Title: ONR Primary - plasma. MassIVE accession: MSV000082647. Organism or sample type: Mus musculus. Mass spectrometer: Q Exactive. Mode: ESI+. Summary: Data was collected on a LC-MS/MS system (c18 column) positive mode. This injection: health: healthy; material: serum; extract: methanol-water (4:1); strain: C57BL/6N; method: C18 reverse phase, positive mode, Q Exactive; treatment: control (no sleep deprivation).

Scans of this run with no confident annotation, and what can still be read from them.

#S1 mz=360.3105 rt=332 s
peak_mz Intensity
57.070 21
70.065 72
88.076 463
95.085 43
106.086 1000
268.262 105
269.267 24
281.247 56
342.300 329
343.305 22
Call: Tentatively 16-hydroxy-N,N-bis(2-hydroxyethyl)hexadecanamide, O=C(CCCCCCCCCCCCCCCO)N(CCO)CCO or a related isomer (C20H41NO4, [M+H]+). Class: Fatty Acyls.
Possible structures for C20H41NO4 [M+H]+ (probability): 16-hydroxy-N,N-bis(2-hydroxyethyl)hexadecanamide, O=C(CCCCCCCCCCCCCCCO)N(CCO)CCO: 51%; not listed: 49%
Peak assignments: 70.065 C4H8N+; 88.076 C4H10NO+; 95.085 C7H11+; 106.086 C4H12NO2+; 268.262 C17H34NO+ loss of C3H8O3; 281.247 C18H33O2+ loss of C2H9NO2; 342.300 C20H40NO3+ loss of H2O

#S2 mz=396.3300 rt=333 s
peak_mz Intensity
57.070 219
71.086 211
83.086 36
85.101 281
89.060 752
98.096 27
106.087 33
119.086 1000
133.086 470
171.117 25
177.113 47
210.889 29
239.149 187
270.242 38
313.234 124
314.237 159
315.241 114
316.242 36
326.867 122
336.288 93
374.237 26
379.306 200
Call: Low-mass fragments fit 119.086 C9H11+, 89.060 C4H9O2+, 85.101 C6H13+, 71.086 C5H11+, 57.070 C4H9+. Often a marker: 89.060 (polyethylene glycol unit); isomers are possible.

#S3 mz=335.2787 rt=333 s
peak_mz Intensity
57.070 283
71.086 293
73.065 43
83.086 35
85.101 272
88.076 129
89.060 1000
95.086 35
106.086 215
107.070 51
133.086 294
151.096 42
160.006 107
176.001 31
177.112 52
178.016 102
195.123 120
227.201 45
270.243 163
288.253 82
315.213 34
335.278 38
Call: Tentatively 2-[2-[2-(2-decoxyethoxy)ethoxy]ethoxy]ethanol, CCCCCCCCCCOCCOCCOCCOCCO or a related isomer (C18H38O5, [M+H]+). Class: Organooxygen compounds.
Possible structures for C18H38O5 [M+H]+ (probability): 2-[2-[2-(2-decoxyethoxy)ethoxy]ethoxy]ethanol, CCCCCCCCCCOCCOCCOCCOCCO: 66%; not listed: 34%
Peak assignments: 57.070 C4H9+; 71.086 C5H11+; 73.065 C4H9O+; 85.101 C6H13+; 107.070 C4H11O3+; 151.096 C6H15O4+; 195.123 C8H19O5+; 335.278 C18H39O5+ (precursor)

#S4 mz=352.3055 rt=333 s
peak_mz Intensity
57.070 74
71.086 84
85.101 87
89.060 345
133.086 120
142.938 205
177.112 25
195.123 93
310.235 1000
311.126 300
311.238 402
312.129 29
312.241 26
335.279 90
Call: Composition C18H42NO5+; not identified further. Another ion of the same compound would help confirm this. Some main peaks are unassigned, so the spectrum may be mixed.

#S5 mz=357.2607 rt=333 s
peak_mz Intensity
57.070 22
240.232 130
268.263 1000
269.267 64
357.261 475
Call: Composition C18H38NaO5+; not identified further. Another ion of the same compound would help confirm this.

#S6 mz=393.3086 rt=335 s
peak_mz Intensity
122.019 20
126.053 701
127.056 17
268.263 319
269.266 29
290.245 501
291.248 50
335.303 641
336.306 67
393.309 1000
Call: Likely Myristamidopropyl betaine, CCCCCCCCCCCCCC(=O)NCCC[N+](C)(C)CC(=O)[O-] or a close isomer (C21H42N2O3, [M+Na]+). Class: Carboxylic acids and derivatives.
Possible structures for C21H42N2O3 [M+Na]+ (probability): Myristamidopropyl betaine, CCCCCCCCCCCCCC(=O)NCCC[N+](C)(C)CC(=O)[O-]: 74%; not listed: 26%
Peak assignments: 126.053 C4H9NNaO2+; 268.263 C17H34NO+; 290.245 C17H33NNaO+; 335.303 C19H40N2NaO+ loss of C2H2O2; 393.309 C21H42N2NaO3+ (precursor)

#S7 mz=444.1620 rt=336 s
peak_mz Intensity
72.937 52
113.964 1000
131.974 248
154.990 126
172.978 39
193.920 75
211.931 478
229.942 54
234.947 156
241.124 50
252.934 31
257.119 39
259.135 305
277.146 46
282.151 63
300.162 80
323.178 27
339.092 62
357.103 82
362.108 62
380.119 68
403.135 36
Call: Reads as iron adduct ion (FeC18H34N3O4S+).

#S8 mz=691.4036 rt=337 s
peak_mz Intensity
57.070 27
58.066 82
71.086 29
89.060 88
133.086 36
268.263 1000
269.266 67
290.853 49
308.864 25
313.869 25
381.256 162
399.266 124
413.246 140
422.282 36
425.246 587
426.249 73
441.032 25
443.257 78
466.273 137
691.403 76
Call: Low-mass fragments fit 89.060 C4H9O2+, 58.066 C3H8N+.

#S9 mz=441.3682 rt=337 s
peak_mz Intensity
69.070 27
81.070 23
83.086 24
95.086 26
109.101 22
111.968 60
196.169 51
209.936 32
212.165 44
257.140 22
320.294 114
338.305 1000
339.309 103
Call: Tentatively CCCCCCC(O)CC=CCCCCCCCC(=O)NCCC[N+](C)(C)CC(=O)[O-] or a related isomer (C25H48N2O4, [M+H]+). Class: Carboxylic acids and derivatives.
Possible structures for C25H48N2O4 [M+H]+ (probability): CCCCCCC(O)CC=CCCCCCCCC(=O)NCCC[N+](C)(C)CC(=O)[O-]: 34%; CCCCC=CCCCCCCCCCC(O)CC(=O)NCCC[N+](C)(C)CC(=O)[O-] (in silico): 7%; not listed: 59%
Peak assignments: 196.169 C12H22NO+; 212.165 C12H22NO2+; 320.294 C21H38NO+; 338.305 C21H40NO2+

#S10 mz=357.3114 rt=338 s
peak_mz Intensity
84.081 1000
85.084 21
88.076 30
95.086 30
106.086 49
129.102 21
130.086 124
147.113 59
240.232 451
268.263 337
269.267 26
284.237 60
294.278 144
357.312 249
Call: Ion C20H41N2O3+, likely [M+H]+ of C20H40N2O3; structure open. Class: Carboxylic acids and derivatives.
Possible structures for C20H40N2O3 [M+H]+ (probability): N6-myristoyl lysine, CCCCCCCCCCCCCC(=O)NCCCCC(N)C(=O)O: 13%; Lys-C14:0, CCCCCCCCCCCCCC(=O)NC(CCCCN)C(=O)O: 13%; not listed: 74%
Peak assignments: 84.081 C5H10N+; 106.086 C4H12NO2+; 130.086 C6H12NO2+; 147.113 C6H15N2O2+; 240.232 C15H30NO+; 268.263 C17H34NO+ loss of C3H7NO2; 294.278 C19H36NO+ loss of CH5NO2; 357.312 C20H41N2O3+ (precursor)

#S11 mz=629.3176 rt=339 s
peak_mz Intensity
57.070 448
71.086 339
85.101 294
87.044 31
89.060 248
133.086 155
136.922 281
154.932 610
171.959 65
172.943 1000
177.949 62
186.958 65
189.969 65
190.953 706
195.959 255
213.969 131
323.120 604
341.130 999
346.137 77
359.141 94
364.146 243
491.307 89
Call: Low-mass fragments fit 89.060 C4H9O2+, 85.101 C6H13+, 71.086 C5H11+, 57.070 C4H9+. Often a marker: 89.060 (polyethylene glycol unit); isomers are possible.

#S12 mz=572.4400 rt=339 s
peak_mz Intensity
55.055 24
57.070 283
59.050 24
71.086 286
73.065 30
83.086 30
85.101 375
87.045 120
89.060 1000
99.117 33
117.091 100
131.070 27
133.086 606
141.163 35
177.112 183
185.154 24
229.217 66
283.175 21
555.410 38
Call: Low-mass fragments fit 117.091 C6H13O2+, 89.060 C4H9O2+, 87.045 C4H7O2+, 85.101 C6H13+, 71.086 C5H11+, 57.070 C4H9+. Often a marker: 89.060 (polyethylene glycol unit); isomers are possible.

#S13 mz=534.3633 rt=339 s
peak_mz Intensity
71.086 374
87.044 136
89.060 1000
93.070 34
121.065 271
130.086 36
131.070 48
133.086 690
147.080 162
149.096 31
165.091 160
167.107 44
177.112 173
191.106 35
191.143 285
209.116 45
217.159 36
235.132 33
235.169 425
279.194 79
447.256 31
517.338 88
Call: Ion C27H52NO9+, likely [M+NH4]+ of C27H48O9; structure open.
Peak assignments: 71.086 C5H11+; 87.044 C4H7O2+; 89.060 C4H9O2+; 121.065 C8H9O+; 131.070 C6H11O3+; 147.080 C10H11O+; 165.091 C10H13O2+; 167.107 C10H15O2+; 177.112 C8H17O4+; 191.143 C13H19O+; 235.169 C15H23O2+; 517.338 C27H49O9+ loss of NH3

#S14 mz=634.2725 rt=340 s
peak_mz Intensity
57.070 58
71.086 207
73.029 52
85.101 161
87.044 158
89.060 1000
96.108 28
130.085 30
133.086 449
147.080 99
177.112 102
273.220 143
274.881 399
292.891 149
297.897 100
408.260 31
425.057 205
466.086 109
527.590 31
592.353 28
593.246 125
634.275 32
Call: Low-mass fragments fit 89.060 C4H9O2+, 87.044 C4H7O2+, 85.101 C6H13+, 73.029 C3H5O2+, 71.086 C5H11+, 57.070 C4H9+. Often a marker: 89.060 (polyethylene glycol unit); isomers are possible.

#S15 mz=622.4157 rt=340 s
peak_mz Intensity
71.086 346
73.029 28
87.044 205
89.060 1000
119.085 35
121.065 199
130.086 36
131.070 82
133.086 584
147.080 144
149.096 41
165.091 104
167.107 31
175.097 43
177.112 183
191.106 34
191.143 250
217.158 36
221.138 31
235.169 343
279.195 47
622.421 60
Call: Ion C31H60NO11+, likely [M+NH4]+ of C31H56O11; structure open.
Possible structures for C31H56O11 [M+NH4]+ (probability): CCC(C)(C)c1ccc(OCCOCCOCCOCCOCCOCCOCCOCCOCCOCCO)cc1 (in silico): 15%; not listed: 85%
Peak assignments: 71.086 C5H11+; 87.044 C4H7O2+; 89.060 C4H9O2+; 121.065 C8H9O+; 131.070 C6H11O3+; 147.080 C10H11O+; 149.096 C10H13O+; 165.091 C10H13O2+; 175.097 C8H15O4+; 177.112 C8H17O4+; 191.143 C13H19O+; 235.169 C15H23O2+; 279.195 C17H27O3+; 622.421 C31H60NO11+ (precursor)

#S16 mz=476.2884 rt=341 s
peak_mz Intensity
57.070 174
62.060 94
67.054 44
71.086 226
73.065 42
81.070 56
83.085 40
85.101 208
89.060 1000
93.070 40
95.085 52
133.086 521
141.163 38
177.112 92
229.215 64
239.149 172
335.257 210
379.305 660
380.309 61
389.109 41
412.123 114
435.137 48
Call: Tentative composition C20H46NO9S+.
Possible structures for C20H42O9S [M+NH4]+ (probability): CCCCCCCCCCOCCOCCOCCOCCOCCOS(=O)(=O)O: 39%; not listed: 61%
Peak assignments: 57.070 C4H9+; 67.054 C5H7+; 71.086 C5H11+; 73.065 C4H9O+; 81.070 C6H9+; 83.085 C6H11+; 85.101 C6H13+; 89.060 C4H9O2+; 93.070 C7H9+; 95.085 C7H11+; 177.112 C8H17O4+; 229.215 C14H29O2+; 239.149 C10H23O6+; 379.305 C20H43O6+ loss of H3NO3S

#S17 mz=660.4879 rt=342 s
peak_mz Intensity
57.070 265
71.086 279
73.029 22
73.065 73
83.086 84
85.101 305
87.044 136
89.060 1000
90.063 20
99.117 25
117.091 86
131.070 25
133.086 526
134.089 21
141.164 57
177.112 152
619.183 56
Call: Tentatively CCCCCCCCCCOCCOCCOCCOCCOCCOCCOCCOCCOCCOCCOCCO or a related isomer (C32H66O12, [M+NH4]+). Class: Organooxygen compounds.
Possible structures for C32H66O12 [M+NH4]+ (probability): CCCCCCCCCCOCCOCCOCCOCCOCCOCCOCCOCCOCCOCCOCCO: 36%; not listed: 64%
Peak assignments: 57.070 C4H9+; 71.086 C5H11+; 73.065 C4H9O+; 83.086 C6H11+; 85.101 C6H13+; 87.044 C4H7O2+; 89.060 C4H9O2+; 117.091 C6H13O2+; 141.164 C10H21+; 177.112 C8H17O4+

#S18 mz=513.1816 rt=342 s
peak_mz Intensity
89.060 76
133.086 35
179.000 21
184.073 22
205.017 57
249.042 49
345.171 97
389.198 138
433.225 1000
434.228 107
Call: Mass differences fit SO3 to 433.225. Low-mass fragments fit 89.060 C4H9O2+.

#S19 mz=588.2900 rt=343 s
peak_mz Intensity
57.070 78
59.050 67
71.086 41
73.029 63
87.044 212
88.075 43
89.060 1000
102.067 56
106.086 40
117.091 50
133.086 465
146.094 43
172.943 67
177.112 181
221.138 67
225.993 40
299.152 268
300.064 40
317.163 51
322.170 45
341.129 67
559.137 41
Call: Low-mass fragments fit 117.091 C6H13O2+, 89.060 C4H9O2+, 87.044 C4H7O2+, 73.029 C3H5O2+, 59.050 C3H7O+, 57.070 C4H9+. Often a marker: 89.060 (polyethylene glycol unit); isomers are possible.

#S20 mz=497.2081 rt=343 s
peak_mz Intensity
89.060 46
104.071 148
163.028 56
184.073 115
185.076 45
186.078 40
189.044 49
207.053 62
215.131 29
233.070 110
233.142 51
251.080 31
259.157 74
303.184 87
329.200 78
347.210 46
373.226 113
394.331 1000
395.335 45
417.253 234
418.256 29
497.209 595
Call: Mass differences fit SO3 to 417.253. Low-mass fragments fit 104.071 C4H10NO2+.

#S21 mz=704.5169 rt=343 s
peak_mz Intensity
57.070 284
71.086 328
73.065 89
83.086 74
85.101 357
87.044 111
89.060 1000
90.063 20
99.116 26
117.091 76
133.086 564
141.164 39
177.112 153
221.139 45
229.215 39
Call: Tentatively CCCCCCCCCCOCCOCCOCCOCCOCCOCCOCCOCCOCCOCCOCCOCCO or a related isomer (C34H70O13, [M+NH4]+). Class: Organooxygen compounds.
Possible structures for C34H70O13 [M+NH4]+ (probability): CCCCCCCCCCOCCOCCOCCOCCOCCOCCOCCOCCOCCOCCOCCOCCO: 35%; not listed: 65%
Peak assignments: 57.070 C4H9+; 71.086 C5H11+; 73.065 C4H9O+; 83.086 C6H11+; 85.101 C6H13+; 87.044 C4H7O2+; 89.060 C4H9O2+; 117.091 C6H13O2+; 177.112 C8H17O4+; 221.139 C10H21O5+

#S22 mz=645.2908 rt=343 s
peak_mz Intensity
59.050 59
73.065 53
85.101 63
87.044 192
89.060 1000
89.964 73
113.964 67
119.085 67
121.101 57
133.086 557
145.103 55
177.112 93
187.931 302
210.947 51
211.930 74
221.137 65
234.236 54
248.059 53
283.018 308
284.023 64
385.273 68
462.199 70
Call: Low-mass fragments fit 121.101 C9H13+, 119.085 C9H11+, 89.060 C4H9O2+, 87.044 C4H7O2+, 85.101 C6H13+, 73.065 C4H9O+, 59.050 C3H7O+. Often a marker: 89.060 (polyethylene glycol unit); isomers are possible.
